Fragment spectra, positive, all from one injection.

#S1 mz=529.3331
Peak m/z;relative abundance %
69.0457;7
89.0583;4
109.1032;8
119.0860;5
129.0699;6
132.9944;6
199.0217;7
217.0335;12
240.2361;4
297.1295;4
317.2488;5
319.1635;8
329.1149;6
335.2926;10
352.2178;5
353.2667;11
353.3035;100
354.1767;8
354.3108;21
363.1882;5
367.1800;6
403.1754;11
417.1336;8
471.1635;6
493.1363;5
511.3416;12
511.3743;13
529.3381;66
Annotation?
Losses from the precursor: C6H8O6 to 353.3035. Small ions: 129.0699 C10H9+, 119.0860 C9H11+. No formula scored well. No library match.

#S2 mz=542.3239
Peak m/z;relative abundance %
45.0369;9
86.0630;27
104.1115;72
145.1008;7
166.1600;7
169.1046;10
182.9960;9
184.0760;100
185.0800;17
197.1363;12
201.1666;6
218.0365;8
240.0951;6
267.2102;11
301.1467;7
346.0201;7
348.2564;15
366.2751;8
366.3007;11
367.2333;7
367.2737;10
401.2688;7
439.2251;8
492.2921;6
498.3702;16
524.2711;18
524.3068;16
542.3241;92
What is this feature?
A weak lead: LPC 20:5, C28H48NO7P, [M+H]+.

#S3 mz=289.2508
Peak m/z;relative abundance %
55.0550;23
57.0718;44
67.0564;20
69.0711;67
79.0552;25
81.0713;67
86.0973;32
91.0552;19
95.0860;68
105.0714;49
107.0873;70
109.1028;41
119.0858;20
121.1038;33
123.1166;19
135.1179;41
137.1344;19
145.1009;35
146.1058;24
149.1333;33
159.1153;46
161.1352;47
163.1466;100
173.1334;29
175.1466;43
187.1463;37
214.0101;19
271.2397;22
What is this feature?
Losses from the precursor: H2O to 271.2397. Small ions: 145.1009 C11H13+, 123.1166 C9H15+, 95.0860 C7H11+, 55.0550 C4H7+. No formula scored well. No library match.

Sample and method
Sample origin: Homo sapiens
Instrument: 6545 Q-TOF LC/MS
Project: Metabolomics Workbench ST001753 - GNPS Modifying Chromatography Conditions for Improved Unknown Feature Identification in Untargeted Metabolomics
Tags: GNPS
MassIVE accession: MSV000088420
